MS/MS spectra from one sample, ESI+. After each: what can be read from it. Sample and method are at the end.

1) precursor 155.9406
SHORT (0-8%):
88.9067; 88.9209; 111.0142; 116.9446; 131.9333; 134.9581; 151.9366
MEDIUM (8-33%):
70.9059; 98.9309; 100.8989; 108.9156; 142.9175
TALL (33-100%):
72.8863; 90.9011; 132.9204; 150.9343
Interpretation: Likely inorganic or metal-containing ion. (p = 0.80). tR 9.8 min.

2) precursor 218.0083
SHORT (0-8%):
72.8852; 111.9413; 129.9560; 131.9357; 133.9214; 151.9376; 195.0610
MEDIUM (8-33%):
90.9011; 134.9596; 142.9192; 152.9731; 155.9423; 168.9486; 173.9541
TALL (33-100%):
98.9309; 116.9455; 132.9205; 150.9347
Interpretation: Likely inorganic or metal-containing ion. (p = 0.80). tR 9.8 min.

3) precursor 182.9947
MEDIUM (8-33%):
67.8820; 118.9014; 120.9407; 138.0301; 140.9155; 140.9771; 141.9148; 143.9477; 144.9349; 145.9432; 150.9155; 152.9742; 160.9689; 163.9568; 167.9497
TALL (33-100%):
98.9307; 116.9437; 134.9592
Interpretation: Likely inorganic or metal-containing ion. (p = 0.80). tR 9.8 min.

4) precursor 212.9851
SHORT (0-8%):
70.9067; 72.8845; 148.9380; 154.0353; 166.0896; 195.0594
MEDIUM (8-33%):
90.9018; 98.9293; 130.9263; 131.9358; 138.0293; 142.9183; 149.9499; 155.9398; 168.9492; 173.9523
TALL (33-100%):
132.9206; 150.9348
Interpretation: Likely inorganic or metal-containing ion. (p = 0.80). tR 10.0 min.

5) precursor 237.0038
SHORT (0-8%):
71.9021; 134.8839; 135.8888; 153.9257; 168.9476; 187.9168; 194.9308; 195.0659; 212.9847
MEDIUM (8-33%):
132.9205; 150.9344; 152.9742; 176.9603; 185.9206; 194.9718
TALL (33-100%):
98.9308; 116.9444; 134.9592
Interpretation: Likely inorganic or metal-containing ion. (p = 0.80). tR 10.0 min.

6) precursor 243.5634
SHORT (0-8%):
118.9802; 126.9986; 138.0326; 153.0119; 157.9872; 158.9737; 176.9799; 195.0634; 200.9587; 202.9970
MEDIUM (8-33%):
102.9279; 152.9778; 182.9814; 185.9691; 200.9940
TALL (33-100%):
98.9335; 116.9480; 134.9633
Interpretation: Likely inorganic or metal-containing ion. (p = 0.80). tR 10.0 min.

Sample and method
MS platform: impact HD
Study design: Bacterial strains (Paenibacillus peoriae, Pseudomonas fluorescens and an unknown Paenibacillus) were grown on ground coffee and sampled over a time course of 0 to 7 days. Coffee without inoculum serves as a matrix control.
Run type: blank
Project: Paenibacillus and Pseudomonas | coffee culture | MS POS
